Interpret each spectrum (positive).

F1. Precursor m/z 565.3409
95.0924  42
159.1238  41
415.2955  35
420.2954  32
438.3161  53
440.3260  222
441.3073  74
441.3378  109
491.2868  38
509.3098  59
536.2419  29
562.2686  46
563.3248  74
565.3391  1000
No annotation. Observed at 242 s.

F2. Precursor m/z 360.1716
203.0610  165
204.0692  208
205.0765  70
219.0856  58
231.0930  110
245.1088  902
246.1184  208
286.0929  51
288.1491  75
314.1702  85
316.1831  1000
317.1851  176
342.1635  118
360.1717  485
[M+H]+ of C19H22FN3O3; best candidate, uncertain: Enrofloxacin, CCN1CCN(c2cc3c(cc2F)c(=O)c(C(=O)O)cn3C2CC2)CC1. Class: Quinolines and derivatives. Observed at 214 s.
Chance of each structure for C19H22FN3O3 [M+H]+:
- Enrofloxacin, CCN1CCN(c2cc3c(cc2F)c(=O)c(C(=O)O)cn3C2CC2)CC1, p=0.58
- Grepafloxacin, Cc1c(F)c(N2CCNC(C)C2)cc2c1c(=O)c(C(=O)O)cn2C1CC1, p=0.22
- CCN1CCN(c2cc3c(c(C(=O)O)c2F)c(=O)ccn3C2CC2)CC1, p=0.04
- other, p=0.16
Peak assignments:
- m/z 360.1717 precursor
- m/z 342.1635 C19H21FN3O2+
- m/z 316.1831 C18H23FN3O+
- m/z 314.1702 C18H21FN3O+
- m/z 205.0765 C11H10FN2O+
- m/z 203.0610 C11H8FN2O+

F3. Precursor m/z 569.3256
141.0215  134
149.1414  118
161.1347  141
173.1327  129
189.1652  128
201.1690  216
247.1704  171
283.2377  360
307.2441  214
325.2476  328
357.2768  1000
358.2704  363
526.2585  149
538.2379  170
Small ions: 149.1414 C5H17N4O+. Observed at 313 s.

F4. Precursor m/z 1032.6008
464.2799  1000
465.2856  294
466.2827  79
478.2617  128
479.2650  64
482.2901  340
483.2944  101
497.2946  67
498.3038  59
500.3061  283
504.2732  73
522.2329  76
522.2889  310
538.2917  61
Ion formula probably C52H91N2O14S2+. The selected precursor is its M+1 isotope peak. Observed at 291 s.

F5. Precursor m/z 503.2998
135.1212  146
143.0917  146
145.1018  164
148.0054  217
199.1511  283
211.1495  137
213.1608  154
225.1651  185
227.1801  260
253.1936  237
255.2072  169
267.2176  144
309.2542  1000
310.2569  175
Small ions: 145.1018 C11H13+. Observed at 243 s.

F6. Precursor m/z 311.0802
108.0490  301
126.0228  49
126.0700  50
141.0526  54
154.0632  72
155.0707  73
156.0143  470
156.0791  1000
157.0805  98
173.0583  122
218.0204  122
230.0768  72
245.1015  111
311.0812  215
[M+H]+ of C12H14N4O4S, probably Sulfadimethoxine, COc1cc(NS(=O)(=O)c2ccc(N)cc2)nc(OC)n1. Class: Benzene and substituted derivatives. Observed at 224 s.
Chance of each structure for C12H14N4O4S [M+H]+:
- Sulfadimethoxine, COc1cc(NS(=O)(=O)c2ccc(N)cc2)nc(OC)n1, p=0.76
- sulphamoprine, COc1cc(OC)nc(NS(=O)(=O)c2ccc(N)cc2)n1, p=0.09
- Sulfadoxine, COc1ncnc(NS(=O)(=O)c2ccc(N)cc2)c1OC, p=0.05
- other, p=0.10
Peak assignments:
- m/z 311.0812 precursor
- m/z 155.0707 C8H11O3+
- m/z 126.0228 C2H8NO3S+
- m/z 108.0490 C3H10NOS+

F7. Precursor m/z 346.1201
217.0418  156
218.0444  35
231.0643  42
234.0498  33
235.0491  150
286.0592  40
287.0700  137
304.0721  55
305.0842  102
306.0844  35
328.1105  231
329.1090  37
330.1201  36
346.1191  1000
[M+H]+ of C17H16FN3O4; best candidate, uncertain: 3-oxociprofloxacin, O=C1CN(c2cc3c(cc2F)c(=O)c(C(=O)O)cn3C2CC2)CCN1. Class: Quinolines and derivatives. A better scan would help confirm this. Observed at 215 s.
Chance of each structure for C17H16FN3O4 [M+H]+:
- 3-oxociprofloxacin, O=C1CN(c2cc3c(cc2F)c(=O)c(C(=O)O)cn3C2CC2)CCN1, p=0.64
- other, p=0.36
Peak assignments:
- m/z 346.1191 precursor
- m/z 328.1105 C17H15FN3O3+
- m/z 304.0721 C14H11FN3O4+
- m/z 234.0498 C10H8N3O4+

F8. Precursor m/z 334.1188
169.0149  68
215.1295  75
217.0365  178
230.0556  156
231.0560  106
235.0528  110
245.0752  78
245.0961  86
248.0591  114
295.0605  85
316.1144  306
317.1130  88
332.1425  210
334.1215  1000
Ion C16H17FN3O4+, likely [M+H]+ of C16H16FN3O4; structure open. Class: Quinolines and derivatives. A better scan would help confirm this. Observed at 208 s.
Chance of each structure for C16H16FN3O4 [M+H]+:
- O=CNCCNc1cc2c(cc1F)c(=O)c(C(=O)O)cn2C1CC1 (in silico), p=0.15
- CC1COc2c(N3CC(N)C3)c(F)cc3c(=O)c(C(=O)O)cn1c23, p=0.07
- other, p=0.78
Peak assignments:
- m/z 334.1215 precursor
- m/z 230.0556 C11H8N3O3+

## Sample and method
Source given for the study: animalia
Instrument: maXis
Preparation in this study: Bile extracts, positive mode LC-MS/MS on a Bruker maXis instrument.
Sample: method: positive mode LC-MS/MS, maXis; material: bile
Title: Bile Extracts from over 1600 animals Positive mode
